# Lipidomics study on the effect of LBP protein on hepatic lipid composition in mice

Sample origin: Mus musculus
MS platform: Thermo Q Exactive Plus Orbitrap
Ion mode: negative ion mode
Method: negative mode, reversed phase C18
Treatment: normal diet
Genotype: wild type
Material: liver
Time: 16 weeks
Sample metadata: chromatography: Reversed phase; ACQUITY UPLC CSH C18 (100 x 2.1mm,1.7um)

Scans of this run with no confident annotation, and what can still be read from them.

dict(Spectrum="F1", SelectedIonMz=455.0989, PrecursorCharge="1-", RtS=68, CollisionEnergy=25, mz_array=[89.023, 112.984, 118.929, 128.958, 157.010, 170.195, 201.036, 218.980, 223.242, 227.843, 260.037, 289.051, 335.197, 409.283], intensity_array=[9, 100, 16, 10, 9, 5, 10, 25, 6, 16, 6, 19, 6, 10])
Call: Tentative formulas, best first: C22H20FN4O2S2- (65% of fragment height).

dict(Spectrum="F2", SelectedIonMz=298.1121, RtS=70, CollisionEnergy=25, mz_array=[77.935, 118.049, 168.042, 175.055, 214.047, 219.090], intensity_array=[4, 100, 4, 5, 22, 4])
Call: Ion formula C10H20NO9-; adduct and structure open. A better scan would help confirm this.
Peak formulas, by exact mass: 214.047 C9H10O6-•; 118.049 C4H8NO3-
Ranked candidates for C9H19NO7 [M+HCOO]-: CC(O)C(N)C(=O)OCC(O)C(O)C(O)CO (in silico), p=0.14; other, p=0.86

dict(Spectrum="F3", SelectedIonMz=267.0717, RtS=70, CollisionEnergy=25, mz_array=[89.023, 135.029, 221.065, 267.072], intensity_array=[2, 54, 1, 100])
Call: Best ion formula, uncertain: C10H11N4O5-.

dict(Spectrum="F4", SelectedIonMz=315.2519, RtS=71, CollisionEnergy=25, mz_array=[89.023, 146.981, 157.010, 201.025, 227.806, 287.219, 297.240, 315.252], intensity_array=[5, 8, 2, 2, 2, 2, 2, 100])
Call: Best ion formula, uncertain: C18H35O4-. A better scan would help confirm this.

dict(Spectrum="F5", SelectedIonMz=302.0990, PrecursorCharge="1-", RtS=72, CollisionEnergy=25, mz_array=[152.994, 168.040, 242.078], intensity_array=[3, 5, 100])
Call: Likely Glycero-3-phosphocholine, C[N+](C)(C)CCOP(=O)([O-])OCC(O)CO (C8H20NO6P, [M+HCOO]-).
Peak formulas, by exact mass: 242.078 C7H17NO6P- loss of C2H4O2
Ranked candidates for C8H20NO6P [M+HCOO]-: Glycero-3-phosphocholine, C[N+](C)(C)CCOP(=O)([O-])OCC(O)CO, p=0.74; other, p=0.26

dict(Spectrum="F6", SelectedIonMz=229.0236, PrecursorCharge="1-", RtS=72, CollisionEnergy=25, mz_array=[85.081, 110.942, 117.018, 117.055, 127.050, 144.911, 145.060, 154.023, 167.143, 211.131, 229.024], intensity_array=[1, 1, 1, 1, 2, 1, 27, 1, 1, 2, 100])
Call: Reads as inorganic or metal-containing ion. A better scan would help confirm this.

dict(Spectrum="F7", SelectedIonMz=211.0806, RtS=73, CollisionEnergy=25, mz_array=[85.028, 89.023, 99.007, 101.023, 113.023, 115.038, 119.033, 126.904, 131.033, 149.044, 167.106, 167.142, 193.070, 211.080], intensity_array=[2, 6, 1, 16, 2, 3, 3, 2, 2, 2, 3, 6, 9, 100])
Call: Losses from the precursor: H2O to 193.070.

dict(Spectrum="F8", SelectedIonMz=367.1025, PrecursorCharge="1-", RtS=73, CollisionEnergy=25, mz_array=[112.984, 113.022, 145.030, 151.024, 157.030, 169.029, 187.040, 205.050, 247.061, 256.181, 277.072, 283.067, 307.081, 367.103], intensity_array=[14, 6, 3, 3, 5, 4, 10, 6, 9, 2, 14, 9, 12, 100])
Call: Losses from the precursor: C2H4O2 to 307.081, C6H10O5 to 205.050, C6H12O6 to 187.040.

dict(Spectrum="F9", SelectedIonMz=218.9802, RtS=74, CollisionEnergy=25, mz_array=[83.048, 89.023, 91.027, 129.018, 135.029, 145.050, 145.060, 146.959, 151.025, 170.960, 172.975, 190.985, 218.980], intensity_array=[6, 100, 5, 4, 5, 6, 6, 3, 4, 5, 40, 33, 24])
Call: Reads as inorganic or metal-containing ion.

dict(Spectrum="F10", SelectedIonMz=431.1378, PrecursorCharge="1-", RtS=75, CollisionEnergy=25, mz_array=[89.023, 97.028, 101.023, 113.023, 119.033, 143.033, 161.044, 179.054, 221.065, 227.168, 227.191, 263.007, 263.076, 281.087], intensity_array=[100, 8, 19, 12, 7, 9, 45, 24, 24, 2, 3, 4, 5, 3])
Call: Best ion formula, uncertain: C15H27O14-.
Peak formulas, by exact mass: 263.076 C10H15O8-; 221.065 C8H13O7-; 179.054 C6H11O6-; 161.044 C6H9O5-; 143.033 C6H7O4-; 113.023 C5H5O3-; 101.023 C4H5O3-; 97.028 C5H5O2-

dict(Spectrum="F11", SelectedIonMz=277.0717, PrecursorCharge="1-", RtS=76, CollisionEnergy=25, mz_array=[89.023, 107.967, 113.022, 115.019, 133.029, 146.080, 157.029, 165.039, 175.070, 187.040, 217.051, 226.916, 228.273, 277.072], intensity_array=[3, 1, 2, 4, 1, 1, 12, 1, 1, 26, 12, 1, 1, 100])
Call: Losses from the precursor: C2H4O2 to 217.051, C6H10O5 to 115.019.

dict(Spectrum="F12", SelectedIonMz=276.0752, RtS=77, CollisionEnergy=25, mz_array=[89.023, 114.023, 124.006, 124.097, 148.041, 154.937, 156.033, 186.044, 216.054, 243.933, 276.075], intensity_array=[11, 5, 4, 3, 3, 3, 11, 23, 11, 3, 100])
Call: Losses from the precursor: C2H4O2 to 216.054, C6H10O5 to 114.023.

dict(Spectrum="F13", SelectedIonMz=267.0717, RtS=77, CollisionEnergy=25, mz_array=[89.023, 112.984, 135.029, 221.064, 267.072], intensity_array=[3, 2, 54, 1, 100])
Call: Best ion formula, uncertain: C10H11N4O5-.

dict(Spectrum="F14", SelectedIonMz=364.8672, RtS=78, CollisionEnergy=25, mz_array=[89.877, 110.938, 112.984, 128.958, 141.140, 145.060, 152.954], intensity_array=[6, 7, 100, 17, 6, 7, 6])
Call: Reads as inorganic or metal-containing ion.

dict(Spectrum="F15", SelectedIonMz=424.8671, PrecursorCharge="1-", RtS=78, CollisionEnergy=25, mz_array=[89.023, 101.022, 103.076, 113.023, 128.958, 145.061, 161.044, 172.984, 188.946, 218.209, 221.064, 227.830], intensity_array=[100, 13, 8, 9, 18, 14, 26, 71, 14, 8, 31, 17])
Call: Not annotated.
